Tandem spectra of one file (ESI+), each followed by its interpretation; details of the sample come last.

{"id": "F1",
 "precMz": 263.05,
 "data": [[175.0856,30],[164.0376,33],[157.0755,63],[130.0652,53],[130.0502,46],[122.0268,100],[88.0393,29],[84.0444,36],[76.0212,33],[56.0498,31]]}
Low-mass fragments fit 130.0652 C9H8N+, 130.0502 C5H8NO3+, 88.0393 C3H6NO2+, 84.0444 C4H6NO+, 56.0498 C3H6N+. Possible markers: 130.0652 (indole methylene), 84.0444 (glutamate or glutamine fragment). RT 337 s.

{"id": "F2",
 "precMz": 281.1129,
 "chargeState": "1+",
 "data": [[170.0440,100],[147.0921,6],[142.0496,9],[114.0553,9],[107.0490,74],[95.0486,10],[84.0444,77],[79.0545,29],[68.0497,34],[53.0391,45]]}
Low-mass fragments fit 147.0921 C9H11N2+, 142.0496 C6H8NO3+, 114.0553 C5H8NO2+, 107.0490 C7H7O+, 84.0444 C4H6NO+, 79.0545 C6H7+, 68.0497 C4H6N+. Possible markers: 84.0444 (glutamate or glutamine fragment). RT 338 s.

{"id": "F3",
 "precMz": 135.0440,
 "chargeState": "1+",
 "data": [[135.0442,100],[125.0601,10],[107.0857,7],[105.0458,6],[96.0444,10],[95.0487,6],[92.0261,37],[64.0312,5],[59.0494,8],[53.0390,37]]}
Low-mass fragments fit 95.0487 C6H7O+, 59.0494 C3H7O+, 53.0390 C4H5+. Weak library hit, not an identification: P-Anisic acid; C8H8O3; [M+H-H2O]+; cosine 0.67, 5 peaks. RT 346 s.

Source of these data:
Organism or sample type: Homo sapiens
Instrument: Q Exactive
Clinical group: resistant hypertension patients
Material: urine
Method: pHILIC, Q Exactive, positive mode MS/MS
Smoking: NonSmoker
Extract: chloroform/methanol/water (1:3:1)
Study: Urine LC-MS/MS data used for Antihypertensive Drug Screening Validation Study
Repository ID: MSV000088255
